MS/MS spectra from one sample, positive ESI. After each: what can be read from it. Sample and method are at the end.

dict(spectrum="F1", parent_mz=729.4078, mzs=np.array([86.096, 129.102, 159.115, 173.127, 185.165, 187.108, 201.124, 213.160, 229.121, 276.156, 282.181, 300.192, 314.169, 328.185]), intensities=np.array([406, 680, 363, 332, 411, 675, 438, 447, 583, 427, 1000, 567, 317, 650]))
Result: Fragments with one fitting formula: 86.096 C5H12N+. Commonly read as 86.096 (leucine or isoleucine immonium), though other structures fit. No confident formula. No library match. It comes off at 4.6 min.

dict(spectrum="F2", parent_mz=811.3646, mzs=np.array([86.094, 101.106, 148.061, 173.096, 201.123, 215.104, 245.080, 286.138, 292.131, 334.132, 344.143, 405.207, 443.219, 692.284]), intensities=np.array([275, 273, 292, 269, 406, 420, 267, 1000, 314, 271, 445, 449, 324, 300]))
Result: No confident formula. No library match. It comes off at 4.7 min.

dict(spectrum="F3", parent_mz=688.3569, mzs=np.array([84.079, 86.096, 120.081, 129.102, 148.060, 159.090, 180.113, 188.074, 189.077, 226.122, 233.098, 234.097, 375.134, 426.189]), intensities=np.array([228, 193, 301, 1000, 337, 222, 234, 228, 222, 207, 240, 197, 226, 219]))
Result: Fragments with one fitting formula: 120.081 C8H10N+, 86.096 C5H12N+. Commonly read as 120.081 (phenylalanine immonium), 86.096 (leucine or isoleucine immonium), though other structures fit. No confident formula. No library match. It comes off at 5.7 min.

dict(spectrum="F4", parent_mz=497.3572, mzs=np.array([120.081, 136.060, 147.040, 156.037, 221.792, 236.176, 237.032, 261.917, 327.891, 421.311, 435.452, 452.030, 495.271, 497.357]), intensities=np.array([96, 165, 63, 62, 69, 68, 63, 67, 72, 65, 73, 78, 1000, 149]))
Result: Fragments with one fitting formula: 120.081 C8H10N+. No confident formula. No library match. It comes off at 6.5 min.

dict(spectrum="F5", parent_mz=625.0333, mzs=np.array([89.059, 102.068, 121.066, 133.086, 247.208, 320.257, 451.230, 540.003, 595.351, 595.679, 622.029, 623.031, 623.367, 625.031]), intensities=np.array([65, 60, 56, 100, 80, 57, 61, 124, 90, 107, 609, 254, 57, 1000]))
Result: Fragments with one fitting formula: 133.086 C6H13O3+, 89.059 C4H9O2+. Commonly read as 133.086 (polyethylene glycol unit), though other structures fit. No confident formula. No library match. It comes off at 6.9 min.

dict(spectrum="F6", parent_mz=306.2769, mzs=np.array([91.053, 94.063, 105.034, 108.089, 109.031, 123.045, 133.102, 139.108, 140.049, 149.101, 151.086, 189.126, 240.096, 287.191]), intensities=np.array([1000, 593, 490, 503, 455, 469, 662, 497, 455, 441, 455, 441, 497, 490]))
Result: The ion is C18H37NNaO+. This ion alone may not settle the call. Some main peaks are unassigned, so the spectrum may be mixed. It comes off at 8.5 min.

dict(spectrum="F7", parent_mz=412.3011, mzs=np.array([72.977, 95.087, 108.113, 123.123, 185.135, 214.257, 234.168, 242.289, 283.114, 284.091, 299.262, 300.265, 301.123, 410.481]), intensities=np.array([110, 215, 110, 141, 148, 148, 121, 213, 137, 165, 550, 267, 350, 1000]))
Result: No confident formula. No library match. It comes off at 8.9 min.

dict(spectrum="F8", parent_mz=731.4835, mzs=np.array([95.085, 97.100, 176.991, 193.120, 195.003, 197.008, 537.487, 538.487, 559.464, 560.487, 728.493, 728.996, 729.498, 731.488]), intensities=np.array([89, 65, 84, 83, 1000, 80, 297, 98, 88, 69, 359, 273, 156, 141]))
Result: Ion formula probably C37H73NaO10P+. It comes off at 9.1 min.

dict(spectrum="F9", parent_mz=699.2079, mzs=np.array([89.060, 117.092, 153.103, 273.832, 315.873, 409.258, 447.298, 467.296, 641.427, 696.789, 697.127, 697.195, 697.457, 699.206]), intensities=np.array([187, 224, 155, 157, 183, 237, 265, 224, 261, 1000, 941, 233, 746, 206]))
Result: Fragments with one fitting formula: 153.103 C8H13N2O+, 117.092 C6H13O2+, 89.060 C4H9O2+. Commonly read as 89.060 (polyethylene glycol unit), though other structures fit. No confident formula. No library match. It comes off at 10.6 min.

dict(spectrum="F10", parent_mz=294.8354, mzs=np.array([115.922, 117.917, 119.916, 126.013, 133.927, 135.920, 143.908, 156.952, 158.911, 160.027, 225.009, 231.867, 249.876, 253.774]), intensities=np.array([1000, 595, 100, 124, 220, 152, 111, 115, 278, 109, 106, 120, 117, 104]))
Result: Likely inorganic or metal-containing ion. It comes off at 13.2 min.

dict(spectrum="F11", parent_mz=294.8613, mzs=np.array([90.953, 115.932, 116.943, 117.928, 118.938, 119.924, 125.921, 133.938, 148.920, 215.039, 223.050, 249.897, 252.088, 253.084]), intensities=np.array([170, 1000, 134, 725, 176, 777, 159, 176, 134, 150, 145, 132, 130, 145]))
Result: Likely inorganic or metal-containing ion. It comes off at 13.3 min.

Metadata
Listed for the study as a whole: Staphylococcus aureus, Staphylococcus haemolyticus, Acinetobacter pittii, Pantoea conspicua
Acquired on: maXis
This injection: material: bacterial isolate extract; method: C18 reversed phase, positive mode, maXis Impact; extract: 50% methanol
Study: Metabolome vs Metagenome Project
